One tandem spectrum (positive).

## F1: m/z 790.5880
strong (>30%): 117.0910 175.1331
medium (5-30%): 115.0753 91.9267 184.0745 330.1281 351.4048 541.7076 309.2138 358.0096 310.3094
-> Tentative composition C39H84NO14+. (p = 0.68). Retention 5.1 min.
Chance of each structure for C39H80O14 [M+NH4]+: CC(O)COC(C)COC(C)COC(C)COC(C)COC(C)COC(C)COC(C)COC(C)COC(C)COC(C)COC(C)COC(C)CO: 45%; something else: 55%
Assigned peaks: 115.0753: C6H11O2+; 117.0910: C6H13O2+; 175.1331: C9H19O3+; 310.3094: C20H40NO+

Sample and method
MS platform: Q-Exactive
Study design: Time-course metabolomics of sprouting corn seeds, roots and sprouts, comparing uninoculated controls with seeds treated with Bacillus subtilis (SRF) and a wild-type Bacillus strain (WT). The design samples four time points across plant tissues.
Run type: blank
Title: Corn Time Laps II
MassIVE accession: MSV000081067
